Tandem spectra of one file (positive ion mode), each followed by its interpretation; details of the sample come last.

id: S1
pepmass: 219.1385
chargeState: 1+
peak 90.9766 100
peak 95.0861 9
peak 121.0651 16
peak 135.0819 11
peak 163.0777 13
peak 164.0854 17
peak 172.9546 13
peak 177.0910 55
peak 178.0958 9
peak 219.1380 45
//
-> The ion is C14H19O2+. Elutes at 257 s.

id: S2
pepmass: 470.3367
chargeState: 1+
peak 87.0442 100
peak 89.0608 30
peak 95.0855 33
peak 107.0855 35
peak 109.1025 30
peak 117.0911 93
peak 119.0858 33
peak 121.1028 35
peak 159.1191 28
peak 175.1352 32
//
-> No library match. Formula: undetermined. Fragments with one fitting formula: 119.0858 C9H11+, 117.0911 C6H13O2+, 107.0855 C8H11+, 95.0855 C7H11+, 87.0442 C4H7O2+. Elutes at 251 s.

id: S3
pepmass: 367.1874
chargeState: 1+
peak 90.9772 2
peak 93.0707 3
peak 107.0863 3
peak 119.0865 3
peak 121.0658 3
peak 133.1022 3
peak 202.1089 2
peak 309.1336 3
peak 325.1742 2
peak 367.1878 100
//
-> The ion is C21H28NaO4+. Another ion of the same compound would help confirm this. Elutes at 241 s.

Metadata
Sample origin: Zea mays with Bacillus subtilis
Acquired on: Q-Exactive
Preparation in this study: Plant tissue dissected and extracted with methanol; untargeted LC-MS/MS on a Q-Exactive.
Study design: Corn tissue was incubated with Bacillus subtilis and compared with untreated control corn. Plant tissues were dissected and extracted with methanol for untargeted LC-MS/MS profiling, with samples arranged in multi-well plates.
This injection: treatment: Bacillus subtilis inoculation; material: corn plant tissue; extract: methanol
Project: Corn-Bacillus Interaction V
